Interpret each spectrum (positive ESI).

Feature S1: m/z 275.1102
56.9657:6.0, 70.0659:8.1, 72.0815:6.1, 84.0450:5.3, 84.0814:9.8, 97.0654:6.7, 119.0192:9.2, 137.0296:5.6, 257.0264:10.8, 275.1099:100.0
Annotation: By mass alone: 97.0654 C6H9O+, 84.0450 C4H6NO+. CE 27.5.

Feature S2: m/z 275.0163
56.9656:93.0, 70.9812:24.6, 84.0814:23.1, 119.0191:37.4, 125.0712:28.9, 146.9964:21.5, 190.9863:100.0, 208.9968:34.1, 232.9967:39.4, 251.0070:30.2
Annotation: Likely calcium adduct ion: CaC4H13NO10+. (p = 0.61). CE 27.5.

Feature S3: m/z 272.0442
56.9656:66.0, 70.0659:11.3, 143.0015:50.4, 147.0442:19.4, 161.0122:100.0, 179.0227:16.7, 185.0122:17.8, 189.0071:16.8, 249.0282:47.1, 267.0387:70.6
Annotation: Likely calcium adduct ion: CaC9H14NO6+. (p = 0.83). CE 27.5.

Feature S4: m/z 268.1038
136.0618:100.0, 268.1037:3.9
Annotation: Likely Adenosine, Nc1ncnc2c1ncn2C1OC(CO)C(O)C1O (C10H13N5O4, [M+H]+). (p = 0.84). CE 27.5.
Ranked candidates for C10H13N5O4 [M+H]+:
Adenosine, Nc1ncnc2c1ncn2C1OC(CO)C(O)C1O: 0.84
none of these: 0.16
Peak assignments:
136.0618: C5H6N5+ protonated adenine
268.1037: C10H14N5O4+ (precursor)

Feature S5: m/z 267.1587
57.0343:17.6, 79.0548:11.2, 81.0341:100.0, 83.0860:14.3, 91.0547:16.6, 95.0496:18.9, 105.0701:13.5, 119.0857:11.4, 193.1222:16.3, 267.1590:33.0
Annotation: Ion C15H23O4+, likely [M+H]+ of C15H22O4; structure open. (p = 0.75). CE 27.5.
Ranked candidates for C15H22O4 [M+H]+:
O=C(CCCCCCCc1ccco1)OCC1CO1 (in silico): 0.14
none of these: 0.86
Peak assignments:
57.0343: C3H5O+
79.0548: C6H7+
81.0341: C5H5O+
83.0860: C6H11+
91.0547: C7H7+
95.0496: C6H7O+
105.0701: C8H9+
119.0857: C9H11+
193.1222: C12H17O2+
267.1590: C15H23O4+ (precursor)

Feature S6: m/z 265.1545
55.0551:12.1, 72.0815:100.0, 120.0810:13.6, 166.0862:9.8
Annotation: Likely Valylphenylalanine, CC(C)C(N)C(=O)NC(Cc1ccccc1)C(=O)O or a close isomer (C14H20N2O3, [M+H]+). (p = 0.77). CE 27.5.
Ranked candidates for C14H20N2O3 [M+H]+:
Valylphenylalanine, CC(C)C(N)C(=O)NC(Cc1ccccc1)C(=O)O: 0.77
none of these: 0.23
Peak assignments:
55.0551: C4H7+
72.0815: C4H10N+
120.0810: C8H10N+
166.0862: C9H12NO2+

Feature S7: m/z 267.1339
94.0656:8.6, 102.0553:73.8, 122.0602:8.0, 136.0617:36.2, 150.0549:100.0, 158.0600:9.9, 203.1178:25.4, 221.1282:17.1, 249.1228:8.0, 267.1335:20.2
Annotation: Ion C13H19N2O4+, likely [M+H]+ of C13H18N2O4; structure open. (p = 0.89). CE 27.5.
Peak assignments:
94.0656: C6H8N+
102.0553: C4H8NO2+
122.0602: C7H8NO+
150.0549: C8H8NO2+
158.0600: C10H8NO+
203.1178: C12H15N2O+
221.1282: C12H17N2O2+
249.1228: C13H17N2O3+
267.1335: C13H19N2O4+ (precursor)

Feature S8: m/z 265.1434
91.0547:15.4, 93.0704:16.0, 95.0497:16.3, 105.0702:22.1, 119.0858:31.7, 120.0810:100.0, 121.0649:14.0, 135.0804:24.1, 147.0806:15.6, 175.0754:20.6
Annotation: Precursor loses C6H10O4 to 119.0858. By mass alone: 135.0804 C9H11O+, 121.0649 C8H9O+, 120.0810 C8H10N+, 119.0858 C9H11+, 105.0702 C8H9+, 95.0497 C6H7O+, 93.0704 C7H9+, 91.0547 C7H7+. CE 27.5.

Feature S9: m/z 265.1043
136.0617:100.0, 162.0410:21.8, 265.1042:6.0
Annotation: Ion C10H13N6O3+, likely [M+H]+ of C10H12N6O3; structure open. (p = 0.89). CE 27.5.
Ranked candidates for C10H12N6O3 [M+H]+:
ethyl 2-[(6-aminopurine-9-carbonyl)amino]acetate, CCOC(=O)CNC(=O)n1cnc2c(N)ncnc21: 0.28
none of these: 0.72
Peak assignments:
136.0617: C5H6N5+
162.0410: C6H4N5O+
265.1042: C10H13N6O3+ (precursor)

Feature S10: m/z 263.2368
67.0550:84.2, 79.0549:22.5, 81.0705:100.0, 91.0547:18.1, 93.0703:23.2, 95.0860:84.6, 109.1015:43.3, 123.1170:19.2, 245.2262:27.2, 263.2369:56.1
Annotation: Composition C18H31O+; not identified further. (p = 1.00). CE 27.5.
Peak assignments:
67.0550: C5H7+
79.0549: C6H7+
81.0705: C6H9+
91.0547: C7H7+
93.0703: C7H9+
95.0860: C7H11+
109.1015: C8H13+
123.1170: C9H15+
245.2262: C18H29+
263.2369: C18H31O+ (precursor)

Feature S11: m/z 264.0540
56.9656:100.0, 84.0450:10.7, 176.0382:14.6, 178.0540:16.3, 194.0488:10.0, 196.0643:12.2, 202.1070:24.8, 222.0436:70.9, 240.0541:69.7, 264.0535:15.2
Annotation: Likely calcium adduct ion: CaC11H14NO4+. (p = 0.88). CE 27.5.

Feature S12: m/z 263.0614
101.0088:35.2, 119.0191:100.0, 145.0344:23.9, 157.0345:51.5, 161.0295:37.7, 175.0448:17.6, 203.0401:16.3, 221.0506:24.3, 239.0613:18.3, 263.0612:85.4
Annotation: Precursor loses C2H2O to 221.0506, C2H4O2 to 203.0401, C6H10O5 to 101.0088. CE 27.5.

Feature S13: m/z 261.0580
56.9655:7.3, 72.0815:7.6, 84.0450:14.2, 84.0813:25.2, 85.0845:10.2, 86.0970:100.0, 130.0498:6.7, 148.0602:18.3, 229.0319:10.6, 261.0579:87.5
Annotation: Precursor loses CH4O to 229.0319. By mass alone: 130.0498 C5H8NO3+. CE 27.5.

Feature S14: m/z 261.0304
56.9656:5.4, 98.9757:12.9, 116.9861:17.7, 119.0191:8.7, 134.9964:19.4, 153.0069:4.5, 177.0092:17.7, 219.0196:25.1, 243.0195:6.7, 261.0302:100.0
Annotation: Precursor loses H2O to 243.0195, C2H2O to 219.0196. CE 27.5.

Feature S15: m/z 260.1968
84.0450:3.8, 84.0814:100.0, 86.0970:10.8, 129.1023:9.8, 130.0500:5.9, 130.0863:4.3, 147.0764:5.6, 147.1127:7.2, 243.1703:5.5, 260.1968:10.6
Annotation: Tentatively H-Lys-Leu-OH, CC(C)CC(NC(=O)C(N)CCCCN)C(=O)O or a related isomer (C12H25N3O3, [M+H]+). Class: Carboxylic acids and derivatives. (p = 0.57). CE 27.5.
Ranked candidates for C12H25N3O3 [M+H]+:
H-Lys-Leu-OH, CC(C)CC(NC(=O)C(N)CCCCN)C(=O)O: 0.57
Lysyl-Isoleucine, CCC(C)C(NC(=O)C(N)CCCCN)C(=O)O: 0.04
none of these: 0.39
Peak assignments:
84.0814: C5H10N+
86.0970: C5H12N+
129.1023: C6H13N2O+
130.0500: C5H8NO3+
130.0863: C6H12NO2+
147.0764: C5H11N2O3+
147.1127: C6H15N2O2+
243.1703: C12H23N2O3+
260.1968: C12H26N3O3+ (precursor)

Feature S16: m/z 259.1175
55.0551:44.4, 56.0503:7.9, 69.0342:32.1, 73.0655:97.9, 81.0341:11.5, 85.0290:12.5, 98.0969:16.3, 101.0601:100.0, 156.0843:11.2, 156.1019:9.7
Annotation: By mass alone: 156.1019 C8H14NO2+, 101.0601 C5H9O2+, 98.0969 C6H12N+. CE 27.5.

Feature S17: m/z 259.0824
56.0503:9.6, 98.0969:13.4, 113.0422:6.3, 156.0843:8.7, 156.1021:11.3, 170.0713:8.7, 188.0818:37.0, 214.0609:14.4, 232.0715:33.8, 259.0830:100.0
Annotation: Ion formula probably C12H11N4O3+. (p = 0.69). CE 27.5.
Ranked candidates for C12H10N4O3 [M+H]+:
Cn1c2nc3ccccc3[n+](=O)c-2c([O-])n(C)c1=O: 0.10
Cc1cc2[nH]c3nc(=O)[nH]c(=O)c-3nc2c(O)c1C (in silico): 0.08
9-hydroxy-7,8-dimethyl-1H-benzo[g]pteridine-2,4-dione, Cc1cc2nc3c(=O)[nH]c(=O)nc-3[nH]c2c(O)c1C (in silico): 0.03
none of these: 0.79
Peak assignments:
56.0503: C3H6N+
170.0713: C10H8N3+
188.0818: C10H10N3O+
214.0609: C11H8N3O2+
232.0715: C11H10N3O3+
259.0830: C12H11N4O3+ (precursor)

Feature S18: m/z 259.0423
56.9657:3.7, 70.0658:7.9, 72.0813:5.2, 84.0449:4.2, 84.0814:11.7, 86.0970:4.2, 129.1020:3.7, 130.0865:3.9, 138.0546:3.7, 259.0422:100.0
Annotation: By mass alone: 84.0449 C4H6NO+. CE 27.5.

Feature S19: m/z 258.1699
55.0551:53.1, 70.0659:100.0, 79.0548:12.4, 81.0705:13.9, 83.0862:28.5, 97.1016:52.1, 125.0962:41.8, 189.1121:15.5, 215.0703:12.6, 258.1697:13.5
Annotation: Ion C13H24NO4+, likely [M+H]+ of C13H23NO4; structure open. (p = 0.84). CE 27.5.
Peak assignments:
55.0551: C4H7+
70.0659: C4H8N+
79.0548: C6H7+
81.0705: C6H9+
83.0862: C6H11+
97.1016: C7H13+
125.0962: C8H13O+
189.1121: C9H17O4+
258.1697: C13H24NO4+ (precursor)

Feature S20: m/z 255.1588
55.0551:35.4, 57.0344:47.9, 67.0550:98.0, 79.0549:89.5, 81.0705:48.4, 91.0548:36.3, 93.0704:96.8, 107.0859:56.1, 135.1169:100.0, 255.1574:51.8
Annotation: By mass alone: 135.1169 C10H15+, 107.0859 C8H11+, 93.0704 C7H9+, 91.0548 C7H7+. CE 27.5.

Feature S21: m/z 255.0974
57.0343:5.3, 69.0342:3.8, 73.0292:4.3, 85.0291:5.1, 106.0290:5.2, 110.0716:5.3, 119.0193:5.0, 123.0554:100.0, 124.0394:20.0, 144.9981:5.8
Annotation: Likely Nicotinamide riboside, NC(=O)c1ccc[n+](C2OC(CO)C(O)C2O)c1 (C11H15N2O5, [M]+). (p = 0.84). CE 27.5.
Ranked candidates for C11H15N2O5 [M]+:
Nicotinamide riboside, NC(=O)c1ccc[n+](C2OC(CO)C(O)C2O)c1: 0.84
none of these: 0.16
Peak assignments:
57.0343: C3H5O+
73.0292: C3H5O2+
85.0291: C4H5O2+
106.0290: C6H4NO+
123.0554: C6H7N2O+
124.0394: C6H6NO2+

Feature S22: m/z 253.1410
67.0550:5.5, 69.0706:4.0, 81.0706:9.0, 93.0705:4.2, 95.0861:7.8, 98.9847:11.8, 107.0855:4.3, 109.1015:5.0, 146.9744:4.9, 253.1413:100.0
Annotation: Ion C12H22NaO4+, likely [M+Na]+ of C12H22O4; structure open. (p = 0.76). CE 27.5.
Peak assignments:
67.0550: C5H7+
69.0706: C5H9+
81.0706: C6H9+
93.0705: C7H9+
95.0861: C7H11+
107.0855: C8H11+
109.1015: C8H13+
253.1413: C12H22NaO4+ (precursor)

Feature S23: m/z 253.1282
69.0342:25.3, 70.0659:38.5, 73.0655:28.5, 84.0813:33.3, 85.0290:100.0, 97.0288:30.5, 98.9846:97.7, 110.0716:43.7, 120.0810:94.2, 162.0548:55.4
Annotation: Precursor loses C6H12O6 to 73.0655. By mass alone: 120.0810 C8H10N+, 110.0716 C5H8N3+, 84.0813 C5H10N+. CE 27.5.

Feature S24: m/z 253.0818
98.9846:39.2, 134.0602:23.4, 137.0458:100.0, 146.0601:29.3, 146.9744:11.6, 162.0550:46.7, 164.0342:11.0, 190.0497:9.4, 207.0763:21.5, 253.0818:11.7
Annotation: Ion C11H13N2O5+, likely [M+H]+ of C11H12N2O5; structure open. CE 27.5.

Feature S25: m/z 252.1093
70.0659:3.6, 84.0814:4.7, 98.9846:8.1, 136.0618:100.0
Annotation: Tentatively Deoxyadenosine, Nc1ncnc2c1ncn2C1CC(O)C(CO)O1 (C10H13N5O3, [M+H]+). (p = 0.54). CE 27.5.
Ranked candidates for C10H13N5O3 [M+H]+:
Deoxyadenosine, Nc1ncnc2c1ncn2C1CC(O)C(CO)O1: 0.54
5'-deoxyadenosine, CC1OC(n2cnc3c(N)ncnc32)C(O)C1O: 0.05
none of these: 0.41
Peak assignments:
84.0814: C5H10N+
136.0618: C5H6N5+

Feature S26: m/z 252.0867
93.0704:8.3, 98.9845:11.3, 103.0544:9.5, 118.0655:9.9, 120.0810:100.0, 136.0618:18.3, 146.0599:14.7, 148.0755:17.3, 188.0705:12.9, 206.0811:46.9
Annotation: Tentatively n-carboxyacetyl-d-phenylalanine, O=C(O)CC(=O)NC(Cc1ccccc1)C(=O)O (C12H13NO5, [M+H]+). (p = 0.68). CE 27.5.
Ranked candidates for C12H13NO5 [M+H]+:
n-carboxyacetyl-d-phenylalanine, O=C(O)CC(=O)NC(Cc1ccccc1)C(=O)O: 0.68
none of these: 0.32
Peak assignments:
93.0704: C7H9+
103.0544: C8H7+
118.0655: C8H8N+
120.0810: C8H10N+
146.0599: C9H8NO+
148.0755: C9H10NO+
188.0705: C11H10NO2+
206.0811: C11H12NO3+

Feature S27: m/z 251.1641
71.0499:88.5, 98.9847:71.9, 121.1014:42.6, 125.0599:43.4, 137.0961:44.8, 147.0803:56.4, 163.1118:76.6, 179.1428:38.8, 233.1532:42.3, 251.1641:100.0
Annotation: Ion C15H23O3+, likely [M+H]+ of C15H22O3; structure open. (p = 0.79). CE 27.5.
Peak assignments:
71.0499: C4H7O+
121.1014: C9H13+
125.0599: C7H9O2+
137.0961: C9H13O+
147.0803: C10H11O+
163.1118: C11H15O+
179.1428: C12H19O+
233.1532: C15H21O2+
251.1641: C15H23O3+ (precursor)

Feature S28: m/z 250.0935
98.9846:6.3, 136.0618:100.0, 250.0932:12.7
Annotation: Composition C10H12N5O3+; not identified further. (p = 1.00). CE 27.5.
Ranked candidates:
Adenosine, Nc1ncnc2c1ncn2C1OC(CO)C(O)C1O as [M+H-H2O]+: 0.30
Nc1ncnc2c1ncn2C1OC(CO)=CC1O as [M+H]+: 0.07
5-(6-aminopurin-9-yl)-3-hydroxyoxolane-2-carbaldehyde, Nc1ncnc2c1ncn2C1CC(O)C(C=O)O1 as [M+H]+: 0.05
none of these: 0.58
Peak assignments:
136.0618: C5H6N5+
250.0932: C10H12N5O3+ (precursor)

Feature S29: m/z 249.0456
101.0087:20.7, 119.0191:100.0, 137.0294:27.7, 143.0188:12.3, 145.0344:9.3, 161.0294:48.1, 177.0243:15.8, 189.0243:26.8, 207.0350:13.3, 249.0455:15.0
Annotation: Precursor loses C2H2O to 207.0350, C2H4O2 to 189.0243. CE 27.5.

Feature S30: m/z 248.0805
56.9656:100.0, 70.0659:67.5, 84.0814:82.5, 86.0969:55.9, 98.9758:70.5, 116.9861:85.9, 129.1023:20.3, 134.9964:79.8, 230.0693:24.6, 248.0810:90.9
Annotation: Likely calcium adduct ion: CaC8H18NO5+. (p = 0.68). CE 27.5.

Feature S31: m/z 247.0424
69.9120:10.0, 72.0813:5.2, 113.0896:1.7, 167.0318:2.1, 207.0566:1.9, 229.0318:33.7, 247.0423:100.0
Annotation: Precursor loses H2O to 229.0318. CE 27.5.

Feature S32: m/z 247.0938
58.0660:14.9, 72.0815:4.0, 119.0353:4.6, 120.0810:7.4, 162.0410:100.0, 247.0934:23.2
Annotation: Ion formula probably C10H11N6O2+. This spectrum alone may not be enough to confirm it. (p = 0.79). CE 27.5.
Ranked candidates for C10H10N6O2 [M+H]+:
Nc1ncnc2c1ncn2C1CCC(=O)NC1=O (in silico): 0.07
O=C1CCC(C(=O)Nc2ncnc3nc[nH]c23)N1 (in silico): 0.04
none of these: 0.89
Peak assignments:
119.0353: C5H3N4+
162.0410: C6H4N5O+
247.0934: C10H11N6O2+ (precursor)

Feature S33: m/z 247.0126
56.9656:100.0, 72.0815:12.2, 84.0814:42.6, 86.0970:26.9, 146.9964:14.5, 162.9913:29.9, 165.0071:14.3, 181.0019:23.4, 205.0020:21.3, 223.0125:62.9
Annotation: Likely calcium adduct ion: CaC7H11O7+. (p = 0.93). CE 27.5.

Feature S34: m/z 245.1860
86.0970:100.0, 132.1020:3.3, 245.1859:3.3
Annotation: Tentatively Leucylleucine, CC(C)CC(N)C(=O)NC(CC(C)C)C(=O)O or a related isomer (C12H24N2O3, [M+H]+). (p = 0.53). CE 27.5.
Ranked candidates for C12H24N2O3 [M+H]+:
Leucylleucine, CC(C)CC(N)C(=O)NC(CC(C)C)C(=O)O: 0.53
H-Leu-Ile-OH, CCC(C)C(NC(=O)C(N)CC(C)C)C(=O)O: 0.07
H-Ile-Leu-OH, CCC(C)C(N)C(=O)NC(CC(C)C)C(=O)O: 0.04
none of these: 0.36
Peak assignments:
86.0970: C5H12N+
245.1859: C12H25N2O3+ (precursor)

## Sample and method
Source given for the study: Vachellia farnesiana
Instrument: Q Exactive
Dataset: Reference metabolome of Vachellia farnesiana, several tissues, redundant spectra removed
